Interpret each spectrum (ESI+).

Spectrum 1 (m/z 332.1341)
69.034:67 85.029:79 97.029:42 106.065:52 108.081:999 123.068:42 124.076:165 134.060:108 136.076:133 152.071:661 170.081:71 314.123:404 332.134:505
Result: [M+H]+ of C14H21NO8; a weak lead is Pyridoxine + O-Hex, Cc1ncc(COC2OC(CO)C(O)C(O)C2O)c(CO)c1O or something close to it. Class: Pyridines and derivatives. Estimated probability 0.68.
Ranked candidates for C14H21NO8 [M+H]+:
  Pyridoxine + O-Hex, Cc1ncc(COC2OC(CO)C(O)C(O)C2O)c(CO)c1O (0.24)
  Cc1ncc(COCC2OC(O)C(O)C(O)C2O)c(CO)c1O (0.06)
  Cc1ncc(COC2(CO)OC(CO)C(O)C2O)c(CO)c1O (0.04)
  other (0.66)
Annotated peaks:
  69.034: C4H5O+
  85.029: C4H5O2+
  97.029: C5H5O2+
  106.065: C7H8N+
  108.081: C7H10N+
  124.076: C7H10NO+
  134.060: C8H8NO+
  136.076: C8H10NO+
  152.071: C8H10NO2+
  170.081: C8H12NO3+
  314.123: C14H20NO7+
  332.134: precursor

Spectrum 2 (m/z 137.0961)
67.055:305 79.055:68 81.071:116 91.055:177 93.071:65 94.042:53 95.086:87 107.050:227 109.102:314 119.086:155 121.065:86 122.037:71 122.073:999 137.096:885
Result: Ion C9H13O+, likely [M+H]+ of C9H12O; structure open. Estimated probability 0.88.
Ranked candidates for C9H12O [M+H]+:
  2,4,4-trimethylcyclohexa-2,5-dien-1-one, CC1=CC(C)(C)C=CC1=O (0.22)
  2,3,6-Trimethylphenol, Cc1ccc(C)c(O)c1C (0.15)
  2,3,5-trimethylphenol, Cc1cc(C)c(C)c(O)c1 (0.09)
  2,3,4-trimethylcyclohexa-2,5-dien-1-one, CC1=C(C)C(C)C=CC1=O (0.06)
  3,4,5-trimethylphenol, Cc1cc(O)cc(C)c1C (0.06)
  other (0.42)
Annotated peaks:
  67.055: C5H7+
  79.055: C6H7+
  81.071: C6H9+
  91.055: C7H7+
  93.071: C7H9+
  95.086: C7H11+
  107.050: C7H7O+
  109.102: C8H13+
  119.086: C9H11+
  121.065: C8H9O+
  122.073: C8H10O+•
  137.096: precursor

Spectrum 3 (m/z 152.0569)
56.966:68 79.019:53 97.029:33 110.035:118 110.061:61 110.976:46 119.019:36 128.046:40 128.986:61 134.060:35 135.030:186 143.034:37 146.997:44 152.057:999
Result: The ion is C5H6N5O+.

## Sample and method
Instrument: Q Exactive Orbitrap
